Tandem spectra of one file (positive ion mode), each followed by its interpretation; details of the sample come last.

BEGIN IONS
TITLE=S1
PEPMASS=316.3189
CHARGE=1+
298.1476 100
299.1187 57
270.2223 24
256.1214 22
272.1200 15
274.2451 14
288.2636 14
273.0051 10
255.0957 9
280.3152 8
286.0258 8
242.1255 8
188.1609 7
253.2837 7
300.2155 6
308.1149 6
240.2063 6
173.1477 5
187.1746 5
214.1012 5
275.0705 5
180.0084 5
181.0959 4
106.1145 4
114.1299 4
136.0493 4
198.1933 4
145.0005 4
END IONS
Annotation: Tentative composition C19H42NO2+. Some main peaks are unassigned, so the spectrum may be mixed. Retention 3.1 min.

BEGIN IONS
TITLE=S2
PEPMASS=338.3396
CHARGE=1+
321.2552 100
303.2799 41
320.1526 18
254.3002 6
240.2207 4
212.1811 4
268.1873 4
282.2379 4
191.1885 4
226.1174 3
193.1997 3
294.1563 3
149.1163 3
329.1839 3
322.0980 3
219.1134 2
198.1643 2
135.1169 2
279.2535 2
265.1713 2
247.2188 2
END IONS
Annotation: The ion is C22H44NO+. A better scan would help confirm this. Some main peaks are unassigned, so the spectrum may be mixed. Retention 3.1 min.

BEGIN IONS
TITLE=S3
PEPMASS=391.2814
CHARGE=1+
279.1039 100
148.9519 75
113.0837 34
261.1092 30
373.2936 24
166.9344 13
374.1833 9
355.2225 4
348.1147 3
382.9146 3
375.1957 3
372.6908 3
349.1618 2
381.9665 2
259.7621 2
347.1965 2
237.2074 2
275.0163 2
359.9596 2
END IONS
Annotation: Tentative composition C24H39O4+. A better scan would help confirm this. Some main peaks are unassigned, so the spectrum may be mixed. Retention 3.2 min.

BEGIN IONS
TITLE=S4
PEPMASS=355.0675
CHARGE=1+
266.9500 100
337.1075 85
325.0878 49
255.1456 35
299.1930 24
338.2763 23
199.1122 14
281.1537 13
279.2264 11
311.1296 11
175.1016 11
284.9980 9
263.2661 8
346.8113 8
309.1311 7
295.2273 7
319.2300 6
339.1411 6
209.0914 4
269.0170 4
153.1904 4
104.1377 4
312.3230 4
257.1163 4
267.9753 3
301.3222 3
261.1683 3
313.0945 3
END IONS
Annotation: Likely siloxane background ion. A better scan would help confirm this. Confidence 0.93. Retention 3.3 min.

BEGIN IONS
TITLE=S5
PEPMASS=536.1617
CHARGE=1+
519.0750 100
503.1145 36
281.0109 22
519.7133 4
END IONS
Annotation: Likely siloxane background ion. A better scan would help confirm this. Confidence 0.93. Retention 3.4 min.

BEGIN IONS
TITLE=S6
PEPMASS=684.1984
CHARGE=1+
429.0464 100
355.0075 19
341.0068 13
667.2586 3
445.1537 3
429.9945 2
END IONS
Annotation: Likely siloxane background ion. A better scan would help confirm this. Confidence 0.93. Retention 3.7 min.

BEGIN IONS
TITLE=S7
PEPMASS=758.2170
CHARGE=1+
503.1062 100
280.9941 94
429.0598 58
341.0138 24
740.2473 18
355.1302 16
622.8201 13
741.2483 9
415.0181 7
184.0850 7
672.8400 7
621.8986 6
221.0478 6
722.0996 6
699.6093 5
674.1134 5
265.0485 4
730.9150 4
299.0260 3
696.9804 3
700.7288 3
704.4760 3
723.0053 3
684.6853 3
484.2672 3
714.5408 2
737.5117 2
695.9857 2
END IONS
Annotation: Likely siloxane background ion. A better scan would help confirm this. Confidence 0.93. Retention 3.8 min.

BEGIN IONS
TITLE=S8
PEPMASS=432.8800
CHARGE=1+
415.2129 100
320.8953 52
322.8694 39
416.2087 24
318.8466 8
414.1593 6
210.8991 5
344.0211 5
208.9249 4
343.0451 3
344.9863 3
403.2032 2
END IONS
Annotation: Likely inorganic or metal-containing ion. A better scan would help confirm this. Confidence 0.67. Retention 3.9 min.

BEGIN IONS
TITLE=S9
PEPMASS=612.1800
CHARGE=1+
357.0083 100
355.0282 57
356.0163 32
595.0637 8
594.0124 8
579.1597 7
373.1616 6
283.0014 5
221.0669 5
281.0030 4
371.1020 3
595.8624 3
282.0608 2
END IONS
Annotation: Likely siloxane background ion. A better scan would help confirm this. Confidence 0.93. Retention 3.9 min.

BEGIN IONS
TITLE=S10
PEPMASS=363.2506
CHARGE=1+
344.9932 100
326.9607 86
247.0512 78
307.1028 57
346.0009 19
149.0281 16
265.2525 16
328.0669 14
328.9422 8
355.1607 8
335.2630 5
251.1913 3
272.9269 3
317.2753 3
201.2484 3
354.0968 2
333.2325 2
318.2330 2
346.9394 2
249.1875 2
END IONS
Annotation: Tentative composition C22H35O4+. A better scan would help confirm this. Some main peaks are unassigned, so the spectrum may be mixed. Retention 3.9 min.

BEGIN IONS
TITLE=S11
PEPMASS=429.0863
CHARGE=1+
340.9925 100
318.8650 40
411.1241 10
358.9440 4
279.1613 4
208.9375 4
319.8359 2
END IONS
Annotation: Likely siloxane background ion. A better scan would help confirm this. Confidence 0.93. Retention 4.1 min.

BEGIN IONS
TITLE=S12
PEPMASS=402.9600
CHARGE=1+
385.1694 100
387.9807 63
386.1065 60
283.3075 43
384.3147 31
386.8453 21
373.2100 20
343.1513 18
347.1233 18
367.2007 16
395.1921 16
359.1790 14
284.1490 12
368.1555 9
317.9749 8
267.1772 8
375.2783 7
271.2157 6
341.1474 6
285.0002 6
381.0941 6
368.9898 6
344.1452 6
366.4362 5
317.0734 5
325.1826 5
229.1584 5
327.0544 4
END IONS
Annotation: Likely inorganic or metal-containing ion. A better scan would help confirm this. Confidence 0.78. Retention 4.1 min.

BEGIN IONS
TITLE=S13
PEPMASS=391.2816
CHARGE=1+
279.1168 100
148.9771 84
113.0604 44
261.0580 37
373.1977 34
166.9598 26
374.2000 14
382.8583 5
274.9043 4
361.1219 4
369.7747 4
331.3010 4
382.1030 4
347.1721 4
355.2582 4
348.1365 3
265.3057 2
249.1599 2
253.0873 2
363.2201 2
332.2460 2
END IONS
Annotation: Tentative composition C24H39O4+. A better scan would help confirm this. Some main peaks are unassigned, so the spectrum may be mixed. Retention 4.3 min.

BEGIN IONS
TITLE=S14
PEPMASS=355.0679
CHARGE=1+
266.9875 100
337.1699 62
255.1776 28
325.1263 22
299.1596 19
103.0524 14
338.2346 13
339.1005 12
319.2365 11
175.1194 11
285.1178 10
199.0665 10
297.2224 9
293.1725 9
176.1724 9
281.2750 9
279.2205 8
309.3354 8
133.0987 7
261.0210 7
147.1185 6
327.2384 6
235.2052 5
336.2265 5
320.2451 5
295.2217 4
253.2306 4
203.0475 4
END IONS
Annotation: Likely siloxane background ion. A better scan would help confirm this. Confidence 0.93. Retention 4.3 min.

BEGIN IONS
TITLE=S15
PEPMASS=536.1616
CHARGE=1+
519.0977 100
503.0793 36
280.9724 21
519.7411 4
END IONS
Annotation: Likely siloxane background ion. A better scan would help confirm this. Confidence 0.93. Retention 4.4 min.

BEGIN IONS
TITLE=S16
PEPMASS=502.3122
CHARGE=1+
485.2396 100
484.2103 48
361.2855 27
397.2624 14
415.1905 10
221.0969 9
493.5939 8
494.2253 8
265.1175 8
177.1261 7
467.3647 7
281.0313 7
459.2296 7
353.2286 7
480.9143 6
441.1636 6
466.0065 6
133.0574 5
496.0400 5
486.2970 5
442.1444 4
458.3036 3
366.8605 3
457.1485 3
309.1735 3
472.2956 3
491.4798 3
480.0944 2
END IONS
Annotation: Tentative composition C29H44NO6+. A better scan would help confirm this. Some main peaks are unassigned, so the spectrum may be mixed. Retention 4.6 min.

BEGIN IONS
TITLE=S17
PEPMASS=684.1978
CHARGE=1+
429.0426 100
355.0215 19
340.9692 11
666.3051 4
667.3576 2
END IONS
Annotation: Likely siloxane background ion. A better scan would help confirm this. Confidence 0.93. Retention 4.7 min.

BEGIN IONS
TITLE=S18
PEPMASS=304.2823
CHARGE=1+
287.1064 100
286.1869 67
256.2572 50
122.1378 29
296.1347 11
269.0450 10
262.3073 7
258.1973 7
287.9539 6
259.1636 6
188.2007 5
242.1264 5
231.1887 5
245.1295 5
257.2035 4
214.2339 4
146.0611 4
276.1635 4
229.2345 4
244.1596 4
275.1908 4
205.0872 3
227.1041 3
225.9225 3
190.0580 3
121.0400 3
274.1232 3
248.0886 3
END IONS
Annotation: The ion is C17H38NO3+. A better scan would help confirm this. Some main peaks are unassigned, so the spectrum may be mixed. Retention 4.7 min.

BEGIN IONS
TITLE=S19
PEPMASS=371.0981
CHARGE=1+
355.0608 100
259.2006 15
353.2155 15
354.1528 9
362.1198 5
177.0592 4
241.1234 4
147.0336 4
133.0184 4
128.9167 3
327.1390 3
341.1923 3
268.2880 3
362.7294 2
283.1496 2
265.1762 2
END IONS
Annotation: Likely siloxane background ion. A better scan would help confirm this. Confidence 0.93. Retention 4.8 min.

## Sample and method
Species: Homo sapiens
Mass spectrometer: LTQ Orbitrap Velos
Preparation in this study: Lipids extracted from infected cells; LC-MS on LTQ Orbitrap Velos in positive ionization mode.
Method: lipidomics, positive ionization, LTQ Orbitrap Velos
Material: cells
Treatment: mock infection
Strain: 2B4
Dose: MOI 5
Time: 0 h post-infection
Project: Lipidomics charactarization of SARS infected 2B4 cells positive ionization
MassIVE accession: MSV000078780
